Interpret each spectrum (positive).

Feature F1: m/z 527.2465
227.0521 1
261.1821 1
271.0426 1
279.1930 7 C15H28NaO3+
423.2343 2 C21H36NaO7+
441.2455 7 C21H38NaO8+ (loss of C3H2O3)
447.2339 1
465.2458 17 C23H38NaO8+ (loss of CH2O3)
483.2564 38 C23H40NaO9+ (loss of CO2)
509.2356 36 C24H38NaO10+ (loss of H2O)
527.2463 100 precursor
Interpretation: C24H40NaO11+; most likely C24H40O11 as [M+Na]+. No structure assigned. Estimated probability 0.74. Elutes at 5.5 min.

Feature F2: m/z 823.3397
148.0755 22 C9H10NO+
166.0863 100 C9H12NO2+
174.0913 7 C11H12NO+
271.1438 96 C16H19N2O2+
273.1228 7 C15H17N2O3+
289.1558 25 C16H21N2O3+
313.1178 6 C17H17N2O4+
315.1339 26 C17H19N2O4+
317.1131 15 C16H17N2O5+
329.1498 7 C18H21N2O4+
331.1286 30 C17H19N2O5+
341.1127 18 C18H17N2O5+
347.1581 22 C15H25NO8+•
448.1865 19 C25H26N3O5+
462.1993 7
464.1783 19 C22H28N2O9+•
506.1919 10 C27H28N3O7+
569.2407 7 C32H33N4O6+
587.2518 13
611.2500 11
629.2600 39
747.7407 7
Interpretation: C41H51N4O14+; most likely C41H50N4O14 as [M+H]+. No structure assigned. A better scan would help confirm this. Estimated probability 0.73. Elutes at 5.6 min.

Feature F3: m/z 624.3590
69.0706 9 C5H9+
81.0705 23 C6H9+
85.0288 11 C4H5O2+
93.0703 22 C7H9+
95.0859 23 C7H11+
107.0859 13 C8H11+
109.1016 18 C8H13+
121.1014 51 C9H13+
123.1169 19 C9H15+
127.0392 12 C6H7O3+
135.1167 15 C10H15+
137.1327 17 C10H17+
139.1117 20 C9H15O+
149.0956 10 C10H13O+
151.1122 14 C10H15O+
153.1275 14 C10H17O+
167.1066 53 C10H15O2+
269.2261 10 C20H29+
287.2368 33 C20H31O+
293.2469 12 C19H33O2+
305.2471 100 C20H33O2+
323.2578 82 C20H35O3+
Interpretation: Best ion formula, uncertain: C29H54NO13+. This ion alone may not settle the call. Estimated probability 0.64. Elutes at 5.6 min.

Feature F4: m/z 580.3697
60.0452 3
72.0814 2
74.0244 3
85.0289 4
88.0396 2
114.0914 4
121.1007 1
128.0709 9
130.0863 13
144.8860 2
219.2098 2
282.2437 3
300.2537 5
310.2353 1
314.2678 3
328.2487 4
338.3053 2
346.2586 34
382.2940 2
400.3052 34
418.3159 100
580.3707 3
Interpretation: Precursor loses C6H10O5 to 418.3159. By mass alone: 130.0863 C6H12NO2+, 128.0709 C6H10NO2+. Tentative formulas, best first: C28H54NO11+ (89% of fragment height). Elutes at 5.7 min.

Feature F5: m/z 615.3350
245.0638 1
289.0530 1
337.1071 3
349.2707 3 C20H38NaO3+
367.2817 16 C20H40NaO4+
409.2919 1
511.3233 1
529.3347 6 C26H50NaO9+ (loss of C3H2O3)
553.1474 1
553.3340 2 C28H50NaO9+ (loss of CH2O3)
571.1637 2
571.3452 51 C28H52NaO10+ (loss of CO2)
597.3222 3 C29H50NaO11+ (loss of H2O)
615.3347 100 precursor
Interpretation: C29H52NaO12+; most likely C29H52O12 as [M+Na]+. No structure assigned. Estimated probability 0.87. Elutes at 6.0 min.

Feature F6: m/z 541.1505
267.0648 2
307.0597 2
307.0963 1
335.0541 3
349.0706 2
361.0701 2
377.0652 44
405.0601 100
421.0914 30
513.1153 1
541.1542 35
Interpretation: Tentative formulas, best first: C31H25O9+ (97% of fragment height). Elutes at 6.1 min.

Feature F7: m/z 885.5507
454.3370 1
519.2391 1
533.2555 3
546.2217 2
547.2333 67 C33H31N4O4+
575.2275 2
579.2603 6 C34H35N4O5+
592.2656 2
593.2745 7 C35H37N4O5+
606.2462 22 C35H34N4O6+•
607.2543 100 C35H35N4O6+
649.2095 2
689.2368 2
767.2896 3
807.3204 3
825.5253 2
857.5562 11 C54H73N4O5+ (loss of CO)
867.5357 5
885.5483 78 precursor
Interpretation: [M+H]+ of C55H72N4O6; a weak lead is Pheophytin-b, C=Cc1c(C)c2cc3nc(c4c5[nH]c(cc6nc(cc1[nH]2)C(C=O)=C6CC)c(C)c5C(=O)C4C(=O)OC)C(CCC(=O)OCC=C(C)CCCC(C)CCCC(C)CCCC(C)C)C3C or something close to it. Likely class: Tetrapyrroles and derivatives. Estimated probability 0.66. Elutes at 7.7 min.
Structure candidates for C55H72N4O6 [M+H]+, most likely first: 66% Pheophytin-b, C=Cc1c(C)c2cc3nc(c4c5[nH]c(cc6nc(cc1[nH]2)C(C=O)=C6CC)c(C)c5C(=O)C4C(=O)OC)C(CCC(=O)OCC=C(C)CCCC(C)CCCC(C)CCCC(C)C)C3C; 34% none of these

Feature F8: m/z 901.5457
499.2130 1
517.2235 2
529.2233 4
545.2180 29 C33H29N4O4+
547.2310 4
555.2059 1
562.2197 2
563.2274 7 C33H31N4O5+
573.2126 11 C34H29N4O5+
575.2657 2
589.2431 2
591.2448 2
593.2802 2
595.2540 3
605.2387 100 C35H33N4O6+
607.2546 5 C35H35N4O6+
622.2400 6
623.2490 42 C35H35N4O7+
855.5411 2
873.5500 7 C54H73N4O6+ (loss of CO)
883.5347 4 C55H71N4O6+ (loss of H2O)
901.5399 19 precursor
Interpretation: Best ion formula, uncertain: C55H73N4O7+. Estimated probability 0.64. Elutes at 7.8 min.
Structure candidates for C55H72N4O7 [M+H]+, most likely first: 43% C=Cc1c(C)c2cc3nc(c4c5[nH]c(cc6nc(cc1[nH]2)C(C=O)=C6CC)c(C)c5C(=O)C4(O)C(=O)OC)C(CCC(=O)OCC=C(C)CCCC(C)CCCC(C)CCCC(C)C)C3C; 57% none of these

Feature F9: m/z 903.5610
485.1552 3
486.1638 3
493.2570 3
503.2432 18
517.1833 3
521.2551 11
537.2493 38 C32H33N4O4+
538.2572 40
546.2266 5 C35H32NO5+
547.2314 20 C30H33N3O7+•
565.2444 41 C33H33N4O5+
575.2205 7
581.2756 16 C34H37N4O5+
591.2578 3
593.2364 12
597.2712 4
606.2453 19 C35H34N4O6+•
607.2536 60 C35H35N4O6+
624.2572 16 C35H36N4O7+•
625.2652 100 C35H37N4O7+
885.5510 19 C55H73N4O6+ (loss of H2O)
903.5600 34 precursor
Interpretation: [M+H]+ of C55H74N4O7; a weak lead is C=Cc1c(C)c2cc3nc(c4c5nc(cc6[nH]c(cc1[nH]2)c(C)c6CC)C(C)=C5C(=O)OC4(O)C(=O)OC)C(CCC(=O)OCC=C(C)CCCC(C)CCCC(C)CCCC(C)C)C3C or something close to it. Estimated probability 0.62. Elutes at 7.9 min.
Structure candidates for C55H74N4O7 [M+H]+, most likely first: 62% C=Cc1c(C)c2cc3nc(c4c5nc(cc6[nH]c(cc1[nH]2)c(C)c6CC)C(C)=C5C(=O)OC4(O)C(=O)OC)C(CCC(=O)OCC=C(C)CCCC(C)CCCC(C)CCCC(C)C)C3C; 38% none of these

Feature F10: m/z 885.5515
187.0383 1
453.3344 1
454.3356 2
455.3420 1
519.2363 1
533.2562 4
546.2247 2
547.2333 65 C33H31N4O4+
575.2242 2
579.2595 8 C34H35N4O5+
592.2692 3
593.2758 8 C35H37N4O5+
606.2467 22 C35H34N4O6+•
607.2543 100 C35H35N4O6+
825.5267 2
853.5274 1
857.5569 11 C54H73N4O5+ (loss of CO)
867.5397 6 C55H71N4O5+ (loss of H2O)
885.5480 83 precursor
Interpretation: [M+H]+ of C55H72N4O6; a weak lead is Pheophytin-b, C=Cc1c(C)c2cc3nc(c4c5[nH]c(cc6nc(cc1[nH]2)C(C=O)=C6CC)c(C)c5C(=O)C4C(=O)OC)C(CCC(=O)OCC=C(C)CCCC(C)CCCC(C)CCCC(C)C)C3C or something close to it. Likely class: Tetrapyrroles and derivatives. Estimated probability 0.66. Elutes at 8.3 min.
Structure candidates for C55H72N4O6 [M+H]+, most likely first: 66% Pheophytin-b, C=Cc1c(C)c2cc3nc(c4c5[nH]c(cc6nc(cc1[nH]2)C(C=O)=C6CC)c(C)c5C(=O)C4C(=O)OC)C(CCC(=O)OCC=C(C)CCCC(C)CCCC(C)CCCC(C)C)C3C; 34% none of these

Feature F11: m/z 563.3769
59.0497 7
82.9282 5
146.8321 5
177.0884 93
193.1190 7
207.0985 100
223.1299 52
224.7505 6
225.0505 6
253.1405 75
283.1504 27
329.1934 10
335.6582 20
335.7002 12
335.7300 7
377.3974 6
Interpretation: By mass alone: 59.0497 C3H7O+. Tentative formulas, best first: C27H56NaO10+ (65% of fragment height). Elutes at 8.6 min.

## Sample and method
Organism or sample type: Arisaema triphyllum
Mass spectrometer: Orbitrap Fusion
This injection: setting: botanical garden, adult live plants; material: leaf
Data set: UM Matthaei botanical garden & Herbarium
